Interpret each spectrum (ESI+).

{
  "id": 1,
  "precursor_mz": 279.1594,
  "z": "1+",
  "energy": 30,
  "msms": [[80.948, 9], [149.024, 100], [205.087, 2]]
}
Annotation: Likely formula C16H22O4 ([M+H]+, ion C16H23O4+). Class: Benzene and substituted derivatives. RT 0.1 min.
Peak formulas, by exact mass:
  149.024 C8H5O3+
Candidates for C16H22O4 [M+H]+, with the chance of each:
  Dibutyl phthalate, CCCCOC(=O)c1ccccc1C(=O)OCCCC: 0.44
  Diisobutyl phthalate, CC(C)COC(=O)c1ccccc1C(=O)OCC(C)C: 0.07
  Octyl hydrogen phthalate, CCCCCCCCOC(=O)c1ccccc1C(=O)O: 0.05
  Butyl isobutyl phthalate, CCCCOC(=O)c1ccccc1C(=O)OCC(C)C: 0.04
  something else: 0.40

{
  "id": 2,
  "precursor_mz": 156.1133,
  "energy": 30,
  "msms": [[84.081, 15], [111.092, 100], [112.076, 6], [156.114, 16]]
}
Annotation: Likely formula C7H13N3O ([M+H]+, ion C7H14N3O+). Class: Carboxylic acids and derivatives. RT 0.0 min.
Peak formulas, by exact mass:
  84.081 C5H10N+
  111.092 C6H11N2+
  112.076 C6H10NO+
  156.114 C7H14N3O+ (precursor)

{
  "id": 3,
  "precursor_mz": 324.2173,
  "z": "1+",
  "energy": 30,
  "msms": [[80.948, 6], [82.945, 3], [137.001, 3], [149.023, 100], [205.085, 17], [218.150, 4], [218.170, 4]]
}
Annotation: Likely formula C18H26O4 ([M+NH4]+, ion C18H30NO4+). RT 0.1 min.
Peak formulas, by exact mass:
  149.023 C8H5O3+
Candidates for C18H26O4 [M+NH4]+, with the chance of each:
  1-O-butyl 2-O-hexyl benzene-1,2-dicarboxylate, CCCCCCOC(=O)c1ccccc1C(=O)OCCCC: 0.12
  something else: 0.88

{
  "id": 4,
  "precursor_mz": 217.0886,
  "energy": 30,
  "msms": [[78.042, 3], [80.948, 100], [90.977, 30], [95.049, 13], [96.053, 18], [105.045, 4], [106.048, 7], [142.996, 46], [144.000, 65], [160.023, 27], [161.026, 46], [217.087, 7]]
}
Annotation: Precursor loses C4H8 to 161.026. Low-mass fragments fit 95.049 C6H7O+. Formula: undetermined. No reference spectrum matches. RT 0.1 min.

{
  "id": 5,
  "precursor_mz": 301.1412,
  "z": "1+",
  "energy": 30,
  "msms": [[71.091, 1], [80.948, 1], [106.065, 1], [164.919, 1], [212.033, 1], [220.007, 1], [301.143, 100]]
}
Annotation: The ion is C16H22NaO4+. Another ion of the same compound would help confirm this. RT 0.1 min.

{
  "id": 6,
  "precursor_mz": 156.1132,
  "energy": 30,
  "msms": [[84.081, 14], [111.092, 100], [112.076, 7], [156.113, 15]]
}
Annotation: Likely formula C7H13N3O ([M+H]+, ion C7H14N3O+). RT 0.1 min.
Peak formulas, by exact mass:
  84.081 C5H10N+
  111.092 C6H11N2+
  112.076 C6H10NO+
  156.113 C7H14N3O+ (precursor)

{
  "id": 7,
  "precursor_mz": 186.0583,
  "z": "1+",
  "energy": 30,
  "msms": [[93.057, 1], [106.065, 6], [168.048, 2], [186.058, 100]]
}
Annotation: Best ion formula, uncertain: C8H12NO2S+. The call may need more than this one scan. RT 0.1 min.
Peak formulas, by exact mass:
  93.057 C6H7N+•
  106.065 C7H8N+
  168.048 C8H10NOS+
  186.058 C8H12NO2S+ (precursor)

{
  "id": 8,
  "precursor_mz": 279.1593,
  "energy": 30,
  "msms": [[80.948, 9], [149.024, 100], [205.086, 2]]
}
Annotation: Likely formula C16H22O4 ([M+H]+, ion C16H23O4+). RT 0.1 min.
Peak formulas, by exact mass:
  149.024 C8H5O3+
Candidates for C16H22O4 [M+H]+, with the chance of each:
  Dibutyl phthalate, CCCCOC(=O)c1ccccc1C(=O)OCCCC: 0.44
  Diisobutyl phthalate, CC(C)COC(=O)c1ccccc1C(=O)OCC(C)C: 0.08
  Octyl hydrogen phthalate, CCCCCCCCOC(=O)c1ccccc1C(=O)O: 0.05
  Butyl isobutyl phthalate, CCCCOC(=O)c1ccccc1C(=O)OCC(C)C: 0.03
  something else: 0.40

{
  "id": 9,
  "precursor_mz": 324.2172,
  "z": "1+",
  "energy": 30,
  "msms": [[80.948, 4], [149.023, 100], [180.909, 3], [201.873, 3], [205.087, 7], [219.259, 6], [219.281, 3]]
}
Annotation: Likely formula C18H26O4 ([M+NH4]+, ion C18H30NO4+). Class: Benzene and substituted derivatives. RT 0.1 min.
Peak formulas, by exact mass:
  149.023 C8H5O3+
Candidates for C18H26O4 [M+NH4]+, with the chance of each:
  1-O-butyl 2-O-hexyl benzene-1,2-dicarboxylate, CCCCCCOC(=O)c1ccccc1C(=O)OCCCC: 0.12
  something else: 0.88

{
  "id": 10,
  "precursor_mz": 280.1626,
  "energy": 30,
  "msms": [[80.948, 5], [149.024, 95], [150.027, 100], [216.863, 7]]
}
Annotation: The ion is C16H23O4+. The selected precursor is its M+1 isotope peak. RT 0.1 min.

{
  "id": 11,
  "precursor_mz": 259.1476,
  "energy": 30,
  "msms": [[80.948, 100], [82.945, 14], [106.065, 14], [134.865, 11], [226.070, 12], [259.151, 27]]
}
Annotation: Best ion formula, uncertain: C12H23N2O2S+. Another ion of the same compound would help confirm this. RT 0.0 min.

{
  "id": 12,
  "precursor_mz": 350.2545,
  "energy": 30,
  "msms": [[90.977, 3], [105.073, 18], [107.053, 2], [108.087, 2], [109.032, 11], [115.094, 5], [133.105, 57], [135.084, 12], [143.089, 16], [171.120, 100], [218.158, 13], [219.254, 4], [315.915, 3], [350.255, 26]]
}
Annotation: Ranked ion formulas (unconfirmed): C18H40NOS2+ (score 0.11, explains 74%). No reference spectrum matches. RT 0.1 min.

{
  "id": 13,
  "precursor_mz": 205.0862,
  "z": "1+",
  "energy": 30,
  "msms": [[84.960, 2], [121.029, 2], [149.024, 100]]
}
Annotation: Best ion formula, uncertain: C12H13O3+. RT 0.1 min.
Peak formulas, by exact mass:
  149.024 C8H5O3+

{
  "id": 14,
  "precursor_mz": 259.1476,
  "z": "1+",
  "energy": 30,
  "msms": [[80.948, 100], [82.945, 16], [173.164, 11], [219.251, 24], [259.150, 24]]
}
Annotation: Best ion formula, uncertain: C12H23N2O2S+. Another ion of the same compound would help confirm this. RT 0.1 min.

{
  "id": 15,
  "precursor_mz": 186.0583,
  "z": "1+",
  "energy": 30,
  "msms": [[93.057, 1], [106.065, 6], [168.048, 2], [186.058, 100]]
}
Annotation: Best ion formula, uncertain: C8H12NO2S+. The call may need more than this one scan. RT 0.1 min.
Peak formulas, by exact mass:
  93.057 C6H7N+•
  106.065 C7H8N+
  168.048 C8H10NOS+
  186.058 C8H12NO2S+ (precursor)

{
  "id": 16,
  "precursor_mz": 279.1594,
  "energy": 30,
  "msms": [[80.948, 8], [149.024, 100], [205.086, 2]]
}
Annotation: Likely formula C16H22O4 ([M+H]+, ion C16H23O4+). Class: Benzene and substituted derivatives. RT 0.1 min.
Peak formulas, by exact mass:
  149.024 C8H5O3+
Candidates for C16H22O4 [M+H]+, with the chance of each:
  Dibutyl phthalate, CCCCOC(=O)c1ccccc1C(=O)OCCCC: 0.44
  Diisobutyl phthalate, CC(C)COC(=O)c1ccccc1C(=O)OCC(C)C: 0.08
  Octyl hydrogen phthalate, CCCCCCCCOC(=O)c1ccccc1C(=O)O: 0.05
  something else: 0.43

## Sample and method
Source: Arabidopsis thaliana
Instrument: Thermo Q Exactive HF hybrid Orbitrap
Method: lipidomics, CSH C18, positive mode
Material: plant tissue
Study: Arabidopsis Nit1 knockout metabolomics
Accession: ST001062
